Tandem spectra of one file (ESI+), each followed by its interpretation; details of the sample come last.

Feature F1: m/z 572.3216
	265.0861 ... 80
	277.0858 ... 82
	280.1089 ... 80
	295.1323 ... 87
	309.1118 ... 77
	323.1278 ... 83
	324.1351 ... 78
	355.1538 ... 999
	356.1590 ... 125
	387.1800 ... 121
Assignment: No annotation. Collision energy 27.5.

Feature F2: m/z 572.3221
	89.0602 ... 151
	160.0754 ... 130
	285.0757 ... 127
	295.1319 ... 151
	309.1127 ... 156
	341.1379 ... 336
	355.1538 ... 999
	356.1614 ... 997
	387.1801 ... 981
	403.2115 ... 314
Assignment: By mass alone: 89.0602 C4H9O2+. Collision energy 27.5.

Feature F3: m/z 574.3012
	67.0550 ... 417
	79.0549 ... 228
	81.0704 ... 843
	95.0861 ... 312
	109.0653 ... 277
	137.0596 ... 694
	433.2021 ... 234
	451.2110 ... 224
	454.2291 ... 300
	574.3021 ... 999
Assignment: Ion formula probably C31H44NO9+. Collision energy 27.5.
Peaks:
- 574.3021 = C31H44NO9+ precursor
- 137.0596 = C8H9O2+
- 109.0653 = C7H9O+
- 95.0861 = C7H11+
- 81.0704 = C6H9+
- 79.0549 = C6H7+
- 67.0550 = C5H7+

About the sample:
Source given for the study: Schisandra chinensis
Acquired on: Q Exactive
Data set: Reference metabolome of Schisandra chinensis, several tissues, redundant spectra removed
